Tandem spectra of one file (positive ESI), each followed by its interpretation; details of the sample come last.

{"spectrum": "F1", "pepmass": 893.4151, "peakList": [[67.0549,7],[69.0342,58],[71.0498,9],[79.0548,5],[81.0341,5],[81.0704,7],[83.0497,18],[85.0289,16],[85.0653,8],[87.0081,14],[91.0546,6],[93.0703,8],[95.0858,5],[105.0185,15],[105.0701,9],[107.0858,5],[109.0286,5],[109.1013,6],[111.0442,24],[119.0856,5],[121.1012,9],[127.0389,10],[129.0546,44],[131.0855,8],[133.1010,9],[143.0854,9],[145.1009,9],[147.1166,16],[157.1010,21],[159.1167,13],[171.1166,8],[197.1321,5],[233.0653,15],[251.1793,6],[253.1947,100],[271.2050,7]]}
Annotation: By mass alone: 157.1010 C12H13+, 147.1166 C11H15+, 129.0546 C6H9O3+, 111.0442 C6H7O2+, 83.0497 C5H7O+. Collision energy 27.5.

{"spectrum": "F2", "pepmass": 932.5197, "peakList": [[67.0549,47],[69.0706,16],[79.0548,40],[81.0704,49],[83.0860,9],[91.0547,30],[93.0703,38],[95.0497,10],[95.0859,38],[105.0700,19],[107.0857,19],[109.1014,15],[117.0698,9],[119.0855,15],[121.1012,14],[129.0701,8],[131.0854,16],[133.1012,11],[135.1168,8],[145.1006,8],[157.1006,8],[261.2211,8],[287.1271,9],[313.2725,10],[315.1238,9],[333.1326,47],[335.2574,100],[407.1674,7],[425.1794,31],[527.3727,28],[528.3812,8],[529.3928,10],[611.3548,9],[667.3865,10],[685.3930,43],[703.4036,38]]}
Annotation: By mass alone: 95.0859 C7H11+, 93.0703 C7H9+, 91.0547 C7H7+, 81.0704 C6H9+, 79.0548 C6H7+. Commonly read as 91.0547 (benzyl or tropylium), though other structures fit. Collision energy 27.5.

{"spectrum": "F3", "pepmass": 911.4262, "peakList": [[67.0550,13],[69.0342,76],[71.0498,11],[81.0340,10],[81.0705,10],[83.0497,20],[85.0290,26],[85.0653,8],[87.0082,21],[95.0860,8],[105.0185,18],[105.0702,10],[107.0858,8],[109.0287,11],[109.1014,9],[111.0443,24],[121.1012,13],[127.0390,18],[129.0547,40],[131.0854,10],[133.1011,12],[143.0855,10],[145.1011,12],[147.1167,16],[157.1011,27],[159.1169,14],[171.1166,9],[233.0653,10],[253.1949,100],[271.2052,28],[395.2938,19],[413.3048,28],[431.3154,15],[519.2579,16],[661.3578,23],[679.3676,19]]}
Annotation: By mass alone: 157.1011 C12H13+, 129.0547 C6H9O3+, 111.0443 C6H7O2+, 87.0082 C3H3O3+, 85.0290 C4H5O2+. Collision energy 27.5.

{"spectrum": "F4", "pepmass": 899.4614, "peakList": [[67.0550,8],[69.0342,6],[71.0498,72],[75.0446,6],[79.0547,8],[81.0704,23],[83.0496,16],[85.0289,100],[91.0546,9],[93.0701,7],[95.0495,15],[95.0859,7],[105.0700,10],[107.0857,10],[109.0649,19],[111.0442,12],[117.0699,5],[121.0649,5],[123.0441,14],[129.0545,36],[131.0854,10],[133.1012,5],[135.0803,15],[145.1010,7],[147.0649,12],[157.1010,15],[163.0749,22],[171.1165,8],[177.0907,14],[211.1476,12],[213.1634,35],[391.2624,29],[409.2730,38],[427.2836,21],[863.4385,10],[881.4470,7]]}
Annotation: C45H71O18+; most likely C45H70O18 as [M+H]+. No structure assigned. Estimated probability 0.84. Collision energy 27.5.

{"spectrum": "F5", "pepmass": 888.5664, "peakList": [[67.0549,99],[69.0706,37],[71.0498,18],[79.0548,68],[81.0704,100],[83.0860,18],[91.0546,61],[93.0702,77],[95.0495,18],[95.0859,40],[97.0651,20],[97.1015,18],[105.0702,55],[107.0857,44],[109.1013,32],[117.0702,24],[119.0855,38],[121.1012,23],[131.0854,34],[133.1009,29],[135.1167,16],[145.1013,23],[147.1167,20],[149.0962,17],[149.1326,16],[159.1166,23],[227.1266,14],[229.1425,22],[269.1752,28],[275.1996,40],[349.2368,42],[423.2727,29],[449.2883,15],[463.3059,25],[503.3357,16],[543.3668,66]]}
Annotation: By mass alone: 105.0702 C8H9+, 93.0702 C7H9+, 91.0546 C7H7+, 81.0704 C6H9+, 79.0548 C6H7+. Commonly read as 91.0546 (benzyl or tropylium), though other structures fit. Collision energy 27.5.

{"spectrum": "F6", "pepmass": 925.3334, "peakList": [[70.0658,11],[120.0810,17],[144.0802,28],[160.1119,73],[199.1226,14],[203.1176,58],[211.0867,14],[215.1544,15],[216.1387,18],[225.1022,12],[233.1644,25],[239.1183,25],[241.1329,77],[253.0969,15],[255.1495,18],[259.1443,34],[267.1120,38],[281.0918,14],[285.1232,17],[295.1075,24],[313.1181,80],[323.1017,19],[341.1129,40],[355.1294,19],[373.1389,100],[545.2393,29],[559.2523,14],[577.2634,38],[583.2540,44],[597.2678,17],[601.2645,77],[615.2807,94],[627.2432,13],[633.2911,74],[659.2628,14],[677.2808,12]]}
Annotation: By mass alone: 160.1119 C11H14N+, 144.0802 C10H10N+, 120.0810 C8H10N+, 70.0658 C4H8N+. Commonly read as 120.0810 (phenylalanine immonium), though other structures fit. Collision energy 27.5.

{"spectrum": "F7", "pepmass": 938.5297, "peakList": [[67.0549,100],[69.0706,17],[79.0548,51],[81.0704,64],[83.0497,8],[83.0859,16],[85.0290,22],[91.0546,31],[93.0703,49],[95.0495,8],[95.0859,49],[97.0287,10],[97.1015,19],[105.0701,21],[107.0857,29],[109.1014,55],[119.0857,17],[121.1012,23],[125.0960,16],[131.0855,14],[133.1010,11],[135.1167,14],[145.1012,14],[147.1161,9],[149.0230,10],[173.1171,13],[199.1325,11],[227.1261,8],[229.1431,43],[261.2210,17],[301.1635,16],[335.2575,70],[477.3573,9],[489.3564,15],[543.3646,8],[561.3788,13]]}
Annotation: By mass alone: 109.1014 C8H13+, 95.0859 C7H11+, 93.0703 C7H9+, 81.0704 C6H9+, 79.0548 C6H7+. Collision energy 27.5.

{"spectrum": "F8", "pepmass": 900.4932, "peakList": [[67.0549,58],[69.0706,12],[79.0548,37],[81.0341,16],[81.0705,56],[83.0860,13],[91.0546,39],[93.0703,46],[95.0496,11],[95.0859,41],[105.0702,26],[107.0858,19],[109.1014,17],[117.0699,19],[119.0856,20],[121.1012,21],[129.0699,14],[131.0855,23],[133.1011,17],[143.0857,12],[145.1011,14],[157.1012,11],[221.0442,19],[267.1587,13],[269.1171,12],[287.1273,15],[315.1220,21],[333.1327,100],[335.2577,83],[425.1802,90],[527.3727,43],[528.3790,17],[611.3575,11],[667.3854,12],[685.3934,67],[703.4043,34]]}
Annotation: Peaks explained: 425.1802 C21H29O9+, 333.1327 C18H21O6+. C45H74NO17+; most likely C45H70O17 as [M+NH4]+. No structure assigned. Estimated probability 0.77. Collision energy 27.5.

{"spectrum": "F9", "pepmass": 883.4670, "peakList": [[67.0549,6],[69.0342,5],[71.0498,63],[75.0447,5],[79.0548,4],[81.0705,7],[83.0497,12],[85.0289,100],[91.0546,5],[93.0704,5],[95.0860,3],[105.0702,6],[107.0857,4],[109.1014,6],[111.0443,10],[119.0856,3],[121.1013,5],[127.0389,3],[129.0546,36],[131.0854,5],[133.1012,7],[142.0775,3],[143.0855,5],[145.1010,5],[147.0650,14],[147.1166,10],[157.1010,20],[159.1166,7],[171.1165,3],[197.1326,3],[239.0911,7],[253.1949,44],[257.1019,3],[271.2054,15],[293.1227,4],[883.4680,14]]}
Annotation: Tentatively C=C1CCC2(OC1)OC1CC3C4CC=C5CC(OC6OC(CO)C(OC7OC(CO)C(O)C(O)C7O)C(O)C6OC6OC(C)C(O)C(O)C6O)CCC5(C)C4CCC3(C)C1C2C or a related isomer (C45H70O17, [M+H]+). Estimated probability 0.52. Collision energy 27.5.

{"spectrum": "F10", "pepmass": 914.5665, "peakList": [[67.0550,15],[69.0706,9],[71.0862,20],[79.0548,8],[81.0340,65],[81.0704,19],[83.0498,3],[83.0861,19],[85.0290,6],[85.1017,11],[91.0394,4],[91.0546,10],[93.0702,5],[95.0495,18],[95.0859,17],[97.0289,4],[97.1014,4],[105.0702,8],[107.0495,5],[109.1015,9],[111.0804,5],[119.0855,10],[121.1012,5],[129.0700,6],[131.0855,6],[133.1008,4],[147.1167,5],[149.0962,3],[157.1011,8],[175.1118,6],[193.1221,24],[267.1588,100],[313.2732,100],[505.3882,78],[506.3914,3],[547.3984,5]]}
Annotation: By mass alone: 95.0859 C7H11+, 95.0495 C6H7O+, 83.0861 C6H11+, 81.0704 C6H9+, 81.0340 C5H5O+. Collision energy 27.5.

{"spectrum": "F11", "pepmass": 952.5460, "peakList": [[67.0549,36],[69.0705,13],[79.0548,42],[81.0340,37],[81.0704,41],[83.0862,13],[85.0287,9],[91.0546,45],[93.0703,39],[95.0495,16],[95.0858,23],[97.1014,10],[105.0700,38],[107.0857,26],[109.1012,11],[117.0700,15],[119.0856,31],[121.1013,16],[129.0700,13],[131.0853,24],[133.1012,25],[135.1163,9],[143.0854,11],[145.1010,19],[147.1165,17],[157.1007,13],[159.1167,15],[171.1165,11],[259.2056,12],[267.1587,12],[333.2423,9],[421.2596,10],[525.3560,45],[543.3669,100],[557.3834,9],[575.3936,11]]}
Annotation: By mass alone: 105.0700 C8H9+, 93.0703 C7H9+, 91.0546 C7H7+, 81.0704 C6H9+, 79.0548 C6H7+. Commonly read as 91.0546 (benzyl or tropylium), though other structures fit. Collision energy 27.5.

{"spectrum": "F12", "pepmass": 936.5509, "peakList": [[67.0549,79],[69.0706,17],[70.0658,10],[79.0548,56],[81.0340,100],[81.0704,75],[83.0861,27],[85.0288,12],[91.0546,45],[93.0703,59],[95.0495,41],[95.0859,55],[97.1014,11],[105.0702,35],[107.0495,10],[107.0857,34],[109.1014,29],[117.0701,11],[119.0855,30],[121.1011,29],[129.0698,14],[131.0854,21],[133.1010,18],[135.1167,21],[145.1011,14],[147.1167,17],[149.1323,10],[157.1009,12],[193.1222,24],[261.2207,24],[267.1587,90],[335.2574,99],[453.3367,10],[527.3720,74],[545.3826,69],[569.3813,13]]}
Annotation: By mass alone: 95.0859 C7H11+, 93.0703 C7H9+, 81.0704 C6H9+, 81.0340 C5H5O+, 79.0548 C6H7+. Collision energy 27.5.

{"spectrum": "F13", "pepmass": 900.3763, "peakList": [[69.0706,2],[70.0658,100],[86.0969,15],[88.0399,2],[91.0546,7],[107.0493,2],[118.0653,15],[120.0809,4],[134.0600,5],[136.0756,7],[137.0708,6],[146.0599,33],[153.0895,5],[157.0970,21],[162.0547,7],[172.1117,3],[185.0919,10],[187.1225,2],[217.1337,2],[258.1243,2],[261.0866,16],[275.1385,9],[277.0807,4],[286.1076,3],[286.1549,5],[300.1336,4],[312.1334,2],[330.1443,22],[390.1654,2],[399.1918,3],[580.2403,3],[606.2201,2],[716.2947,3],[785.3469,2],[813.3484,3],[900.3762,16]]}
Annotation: C45H54N7O13+; most likely C45H53N7O13 as [M+H]+. No structure assigned. Estimated probability 0.76. Collision energy 27.5.

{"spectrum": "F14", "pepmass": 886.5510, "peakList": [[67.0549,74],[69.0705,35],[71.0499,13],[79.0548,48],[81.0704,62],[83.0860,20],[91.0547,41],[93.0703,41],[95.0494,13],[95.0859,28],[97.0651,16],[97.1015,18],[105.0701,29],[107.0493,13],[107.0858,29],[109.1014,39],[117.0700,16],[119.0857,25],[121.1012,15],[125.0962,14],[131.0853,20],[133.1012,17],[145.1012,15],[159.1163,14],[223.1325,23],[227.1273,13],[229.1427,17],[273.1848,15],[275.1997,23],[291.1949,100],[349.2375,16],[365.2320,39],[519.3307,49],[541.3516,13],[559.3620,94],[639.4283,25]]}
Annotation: By mass alone: 109.1014 C8H13+, 93.0703 C7H9+, 91.0547 C7H7+, 81.0704 C6H9+, 79.0548 C6H7+. Commonly read as 91.0547 (benzyl or tropylium), though other structures fit. Collision energy 27.5.

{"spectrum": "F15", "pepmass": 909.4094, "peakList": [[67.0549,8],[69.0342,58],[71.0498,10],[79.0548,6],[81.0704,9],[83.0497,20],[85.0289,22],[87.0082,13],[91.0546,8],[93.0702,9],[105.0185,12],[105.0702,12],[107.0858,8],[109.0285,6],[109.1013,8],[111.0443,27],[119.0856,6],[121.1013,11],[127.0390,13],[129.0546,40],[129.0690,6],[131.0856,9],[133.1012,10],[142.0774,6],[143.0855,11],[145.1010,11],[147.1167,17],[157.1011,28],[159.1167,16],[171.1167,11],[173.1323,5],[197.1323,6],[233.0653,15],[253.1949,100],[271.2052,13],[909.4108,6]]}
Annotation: By mass alone: 157.1011 C12H13+, 129.0546 C6H9O3+, 111.0443 C6H7O2+, 85.0289 C4H5O2+, 83.0497 C5H7O+. Collision energy 27.5.

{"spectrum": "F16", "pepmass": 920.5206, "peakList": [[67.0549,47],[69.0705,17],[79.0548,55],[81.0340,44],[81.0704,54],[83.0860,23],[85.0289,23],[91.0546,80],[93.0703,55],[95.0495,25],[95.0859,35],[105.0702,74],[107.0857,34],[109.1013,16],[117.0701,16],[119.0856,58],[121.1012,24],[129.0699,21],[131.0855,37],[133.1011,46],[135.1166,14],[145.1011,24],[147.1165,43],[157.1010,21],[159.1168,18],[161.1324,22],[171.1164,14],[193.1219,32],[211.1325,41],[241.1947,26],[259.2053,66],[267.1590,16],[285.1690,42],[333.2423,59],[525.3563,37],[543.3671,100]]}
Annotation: C45H78NO18+; most likely C45H74O18 as [M+NH4]+. No structure assigned. Estimated probability 0.81. Collision energy 27.5.

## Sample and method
Source given for the study: Dioscorea bulbifera
Mass spectrometer: Q Exactive
Study: Reference metabolome of Dioscorea bulbifera, several tissues, redundant spectra removed
